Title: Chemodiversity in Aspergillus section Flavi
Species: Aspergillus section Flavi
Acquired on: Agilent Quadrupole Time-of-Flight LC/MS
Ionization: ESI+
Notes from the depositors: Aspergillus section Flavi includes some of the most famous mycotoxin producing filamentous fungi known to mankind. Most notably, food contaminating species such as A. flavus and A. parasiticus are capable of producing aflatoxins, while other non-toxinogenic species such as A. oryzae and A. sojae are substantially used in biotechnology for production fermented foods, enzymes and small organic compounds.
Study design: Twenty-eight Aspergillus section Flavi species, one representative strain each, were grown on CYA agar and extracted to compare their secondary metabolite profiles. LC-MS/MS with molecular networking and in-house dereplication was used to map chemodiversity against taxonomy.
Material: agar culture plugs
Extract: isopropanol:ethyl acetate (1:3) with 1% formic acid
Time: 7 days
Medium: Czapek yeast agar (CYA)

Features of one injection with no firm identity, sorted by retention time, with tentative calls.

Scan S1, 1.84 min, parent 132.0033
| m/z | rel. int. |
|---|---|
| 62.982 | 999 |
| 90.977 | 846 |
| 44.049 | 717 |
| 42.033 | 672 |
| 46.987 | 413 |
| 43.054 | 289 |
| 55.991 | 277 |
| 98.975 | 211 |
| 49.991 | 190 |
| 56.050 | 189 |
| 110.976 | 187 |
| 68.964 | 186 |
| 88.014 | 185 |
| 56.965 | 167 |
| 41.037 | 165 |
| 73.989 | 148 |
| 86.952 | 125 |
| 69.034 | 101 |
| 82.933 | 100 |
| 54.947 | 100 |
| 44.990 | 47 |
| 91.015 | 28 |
Probably not a sample metabolite as such: salt cluster ion, C3H4NO2Na2+. (p = 0.97)

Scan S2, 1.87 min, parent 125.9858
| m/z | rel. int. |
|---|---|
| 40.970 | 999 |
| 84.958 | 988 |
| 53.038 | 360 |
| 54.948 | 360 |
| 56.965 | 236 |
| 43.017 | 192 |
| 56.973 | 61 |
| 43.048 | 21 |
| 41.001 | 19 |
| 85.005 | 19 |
Likely inorganic or metal-containing ion. (p = 0.80)

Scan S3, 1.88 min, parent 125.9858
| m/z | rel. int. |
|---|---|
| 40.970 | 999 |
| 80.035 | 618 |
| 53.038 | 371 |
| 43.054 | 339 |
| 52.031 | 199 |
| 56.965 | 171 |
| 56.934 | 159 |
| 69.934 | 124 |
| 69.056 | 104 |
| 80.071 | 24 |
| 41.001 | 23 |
Likely inorganic or metal-containing ion. A better scan would help confirm this. (p = 0.73)

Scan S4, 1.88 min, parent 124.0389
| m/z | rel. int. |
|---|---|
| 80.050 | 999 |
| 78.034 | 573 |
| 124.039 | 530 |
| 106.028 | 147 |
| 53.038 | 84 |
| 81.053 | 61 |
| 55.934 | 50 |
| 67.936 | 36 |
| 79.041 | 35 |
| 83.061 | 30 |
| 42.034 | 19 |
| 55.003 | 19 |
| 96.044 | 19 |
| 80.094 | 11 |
[M+H]+ of C6H5NO2, probably nicotinic acid, O=C(O)c1cccnc1. Class: Pyridines and derivatives. (p = 0.87).
Assigned peaks: m/z 53.038 C4H5+ loss of C2HNO2; m/z 78.034 C5H4N+ loss of CH2O2; m/z 80.050 C5H6N+ loss of CO2; m/z 106.028 C6H4NO+ loss of H2O; m/z 124.039 C6H6NO2+ (precursor)
Ranked candidates for C6H5NO2 [M+H]+: 0.87 nicotinic acid, O=C(O)c1cccnc1; 0.13 something else

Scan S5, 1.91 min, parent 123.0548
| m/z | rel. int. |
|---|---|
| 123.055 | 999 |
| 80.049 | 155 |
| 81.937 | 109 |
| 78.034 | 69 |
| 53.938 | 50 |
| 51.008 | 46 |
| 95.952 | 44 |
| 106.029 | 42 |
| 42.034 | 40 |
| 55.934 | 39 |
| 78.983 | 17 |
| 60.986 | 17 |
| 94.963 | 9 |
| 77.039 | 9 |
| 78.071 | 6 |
Tentatively Nicotinamide, NC(=O)c1cccnc1 or a related isomer (C6H6N2O, [M+H]+).

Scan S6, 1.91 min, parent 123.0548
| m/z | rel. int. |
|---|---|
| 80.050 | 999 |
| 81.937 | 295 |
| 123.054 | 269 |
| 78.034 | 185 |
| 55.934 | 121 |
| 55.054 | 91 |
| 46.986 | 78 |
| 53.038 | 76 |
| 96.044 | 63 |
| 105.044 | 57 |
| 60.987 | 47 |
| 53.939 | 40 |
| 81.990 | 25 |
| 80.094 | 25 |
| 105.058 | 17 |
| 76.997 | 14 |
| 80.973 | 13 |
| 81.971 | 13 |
[M+H]+ of C6H6N2O, probably Nicotinamide, NC(=O)c1cccnc1. (p = 0.70).
Assigned peaks: m/z 53.038 C4H5+ loss of C2H2N2O; m/z 55.054 C4H7+ loss of C2N2O; m/z 78.034 C5H4N+ loss of CH3NO; m/z 80.050 C5H6N+ loss of HNCO; m/z 96.044 C5H6NO+ loss of HCN; m/z 105.044 C6H5N2+ loss of H2O; m/z 123.054 C6H7N2O+ (precursor)
Ranked candidates for C6H6N2O [M+H]+: 0.70 Nicotinamide, NC(=O)c1cccnc1; 0.08 4H-pyridine-4-carboxamide, NC(=O)C1C=C=NC=C1; 0.03 2,4-diazabicyclo[4.2.0]octa-1(6),4-dien-3-one, O=c1ncc2c([nH]1)CC2; 0.19 something else

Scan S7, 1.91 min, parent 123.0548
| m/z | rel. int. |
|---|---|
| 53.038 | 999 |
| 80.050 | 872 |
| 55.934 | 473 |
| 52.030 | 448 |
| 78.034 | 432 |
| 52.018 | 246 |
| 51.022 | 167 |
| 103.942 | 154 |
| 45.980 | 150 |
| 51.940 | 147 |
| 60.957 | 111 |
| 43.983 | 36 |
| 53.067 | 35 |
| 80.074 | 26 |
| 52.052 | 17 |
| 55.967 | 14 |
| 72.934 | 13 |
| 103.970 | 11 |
[M+H]+ of C6H6N2O, probably Nicotinamide, NC(=O)c1cccnc1. Class: Pyridines and derivatives. (p = 0.89).
Assigned peaks: m/z 51.022 C4H3+ loss of C2H4N2O; m/z 52.018 C3H2N+ loss of C3H5NO; m/z 53.038 C4H5+ loss of C2H2N2O; m/z 78.034 C5H4N+ loss of CH3NO; m/z 80.050 C5H6N+ loss of HNCO
Ranked candidates for C6H6N2O [M+H]+: 0.89 Nicotinamide, NC(=O)c1cccnc1; 0.11 something else

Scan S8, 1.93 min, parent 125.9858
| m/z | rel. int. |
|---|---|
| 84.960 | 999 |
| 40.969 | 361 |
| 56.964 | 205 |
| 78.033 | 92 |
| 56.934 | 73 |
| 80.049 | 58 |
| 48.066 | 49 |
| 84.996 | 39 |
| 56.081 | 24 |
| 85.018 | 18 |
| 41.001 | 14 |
Likely inorganic or metal-containing ion. (p = 0.80)

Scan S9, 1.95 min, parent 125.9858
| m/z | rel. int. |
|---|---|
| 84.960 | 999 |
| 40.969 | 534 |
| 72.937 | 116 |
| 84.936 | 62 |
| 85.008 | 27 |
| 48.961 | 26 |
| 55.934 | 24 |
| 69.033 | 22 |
Likely inorganic or metal-containing ion. (p = 0.80)

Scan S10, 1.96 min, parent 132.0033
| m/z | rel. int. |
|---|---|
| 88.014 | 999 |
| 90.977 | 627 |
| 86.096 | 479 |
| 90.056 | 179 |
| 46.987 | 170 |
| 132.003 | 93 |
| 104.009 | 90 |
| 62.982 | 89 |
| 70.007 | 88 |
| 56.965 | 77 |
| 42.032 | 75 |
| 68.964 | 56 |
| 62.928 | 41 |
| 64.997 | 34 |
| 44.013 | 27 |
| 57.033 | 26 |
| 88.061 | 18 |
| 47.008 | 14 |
Probably not a sample metabolite as such: salt cluster ion, C3H4NO2Na2+. A better scan would help confirm this. (p = 0.94)

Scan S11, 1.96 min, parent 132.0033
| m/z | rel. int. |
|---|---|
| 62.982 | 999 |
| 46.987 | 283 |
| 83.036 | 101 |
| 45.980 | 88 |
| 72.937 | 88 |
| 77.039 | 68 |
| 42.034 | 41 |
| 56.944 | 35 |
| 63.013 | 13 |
Likely inorganic or metal-containing ion. (p = 0.80)

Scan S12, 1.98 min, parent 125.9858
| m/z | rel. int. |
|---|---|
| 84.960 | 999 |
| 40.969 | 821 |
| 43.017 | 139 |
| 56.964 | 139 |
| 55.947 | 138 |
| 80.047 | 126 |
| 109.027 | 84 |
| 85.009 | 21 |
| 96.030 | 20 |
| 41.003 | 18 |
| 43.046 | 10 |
Likely inorganic or metal-containing ion. (p = 0.80)

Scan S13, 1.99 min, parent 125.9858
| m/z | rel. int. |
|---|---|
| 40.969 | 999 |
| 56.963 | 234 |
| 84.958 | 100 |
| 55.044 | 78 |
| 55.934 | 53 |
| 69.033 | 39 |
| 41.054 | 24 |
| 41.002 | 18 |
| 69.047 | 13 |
Likely inorganic or metal-containing ion. (p = 0.80)

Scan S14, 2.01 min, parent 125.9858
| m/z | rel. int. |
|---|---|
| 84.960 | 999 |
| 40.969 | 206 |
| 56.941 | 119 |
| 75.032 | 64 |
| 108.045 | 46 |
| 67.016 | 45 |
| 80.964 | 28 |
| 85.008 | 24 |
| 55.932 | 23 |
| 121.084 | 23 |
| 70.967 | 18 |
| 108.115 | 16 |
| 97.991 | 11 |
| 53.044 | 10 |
Likely inorganic or metal-containing ion. (p = 0.80)

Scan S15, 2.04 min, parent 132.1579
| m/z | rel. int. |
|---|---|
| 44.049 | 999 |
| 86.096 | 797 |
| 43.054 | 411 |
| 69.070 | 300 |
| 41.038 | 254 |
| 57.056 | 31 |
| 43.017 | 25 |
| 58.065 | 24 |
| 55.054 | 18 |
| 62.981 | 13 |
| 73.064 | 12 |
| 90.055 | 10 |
No confident match or formula.

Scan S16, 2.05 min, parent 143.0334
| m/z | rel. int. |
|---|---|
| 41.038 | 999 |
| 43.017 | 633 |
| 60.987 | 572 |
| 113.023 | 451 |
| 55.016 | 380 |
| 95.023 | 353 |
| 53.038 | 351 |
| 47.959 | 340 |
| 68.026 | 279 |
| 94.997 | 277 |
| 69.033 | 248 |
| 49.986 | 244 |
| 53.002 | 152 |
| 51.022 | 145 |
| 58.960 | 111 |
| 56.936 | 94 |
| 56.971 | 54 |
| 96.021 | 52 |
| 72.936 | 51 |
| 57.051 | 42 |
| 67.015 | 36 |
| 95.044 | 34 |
Likely formula C6H6O4 ([M+H]+, ion C6H7O4+). (p = 0.76).
Assigned peaks: m/z 41.038 C3H5+ loss of C3H2O4; m/z 43.017 C2H3O+ loss of C4H4O3; m/z 51.022 C4H3+ loss of C2H4O4; m/z 53.002 C3HO+ loss of C3H6O3; m/z 53.038 C4H5+ loss of C2H2O4; m/z 69.033 C4H5O+ loss of C2H2O3; m/z 113.023 C5H5O3+ loss of CH2O

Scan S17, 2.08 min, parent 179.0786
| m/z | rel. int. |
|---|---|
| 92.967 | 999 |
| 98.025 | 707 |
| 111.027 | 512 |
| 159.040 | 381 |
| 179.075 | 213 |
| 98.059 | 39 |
Ion formula C7H12N2NaO2+; adduct and structure open. Another ion of the same compound would help confirm this. Some main peaks are unassigned, so the spectrum may be mixed.

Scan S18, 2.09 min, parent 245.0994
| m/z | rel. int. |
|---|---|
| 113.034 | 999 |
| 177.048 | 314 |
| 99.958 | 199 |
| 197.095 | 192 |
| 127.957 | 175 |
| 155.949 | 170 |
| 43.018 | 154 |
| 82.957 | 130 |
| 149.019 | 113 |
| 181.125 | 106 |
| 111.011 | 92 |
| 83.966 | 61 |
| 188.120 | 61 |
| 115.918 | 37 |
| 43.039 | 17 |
Precursor loses CH4S to 197.095. Low-mass fragments fit 43.018 C2H3O+.

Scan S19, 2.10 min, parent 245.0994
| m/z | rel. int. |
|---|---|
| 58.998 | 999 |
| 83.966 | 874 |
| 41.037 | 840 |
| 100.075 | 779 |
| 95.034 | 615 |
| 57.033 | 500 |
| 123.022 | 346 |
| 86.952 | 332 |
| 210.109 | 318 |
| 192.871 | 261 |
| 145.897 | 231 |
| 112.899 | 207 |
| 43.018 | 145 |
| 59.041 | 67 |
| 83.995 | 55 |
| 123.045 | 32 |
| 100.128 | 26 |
Tentative composition C10H14N4NaO2+. Some main peaks are unassigned, so the spectrum may be mixed.

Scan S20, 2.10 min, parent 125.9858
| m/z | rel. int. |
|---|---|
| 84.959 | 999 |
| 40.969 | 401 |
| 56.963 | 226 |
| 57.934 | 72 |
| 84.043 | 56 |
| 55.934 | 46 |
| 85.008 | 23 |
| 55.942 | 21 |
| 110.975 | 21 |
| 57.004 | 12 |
Likely inorganic or metal-containing ion. (p = 0.80)

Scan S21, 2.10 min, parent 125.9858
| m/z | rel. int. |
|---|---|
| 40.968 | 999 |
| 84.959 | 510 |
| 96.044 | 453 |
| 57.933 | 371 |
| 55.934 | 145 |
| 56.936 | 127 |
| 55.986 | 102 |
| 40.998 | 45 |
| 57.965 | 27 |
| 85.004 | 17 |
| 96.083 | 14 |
Likely inorganic or metal-containing ion. A better scan would help confirm this. (p = 0.74)

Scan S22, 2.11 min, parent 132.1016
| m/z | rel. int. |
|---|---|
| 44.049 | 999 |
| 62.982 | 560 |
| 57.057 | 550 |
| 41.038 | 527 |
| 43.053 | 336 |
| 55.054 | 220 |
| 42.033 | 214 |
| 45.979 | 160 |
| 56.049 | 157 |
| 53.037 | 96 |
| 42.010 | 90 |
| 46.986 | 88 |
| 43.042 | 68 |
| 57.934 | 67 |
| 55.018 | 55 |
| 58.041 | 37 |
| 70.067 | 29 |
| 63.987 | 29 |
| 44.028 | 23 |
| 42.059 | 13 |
Tentatively Leucine, CC(C)CC(N)C(=O)O or a related isomer (C6H13NO2, [M+H]+). Class: Carboxylic acids and derivatives. (p = 0.63).
Assigned peaks: m/z 41.038 C3H5+ loss of C3H9NO2; m/z 42.033 C2H4N+ loss of C4H10O2; m/z 43.053 C3H7+ loss of C3H7NO2; m/z 44.049 C2H6N+ loss of C4H8O2; m/z 53.037 C4H5+ loss of C2H9NO2; m/z 55.018 C3H3O+ loss of C3H11NO; m/z 55.054 C4H7+ loss of C2H7NO2; m/z 56.049 C3H6N+ loss of C3H8O2
Ranked candidates for C6H13NO2 [M+H]+: 0.63 Leucine, CC(C)CC(N)C(=O)O; 0.05 Isoleucine, CCC(C)C(N)C(=O)O; 0.32 something else
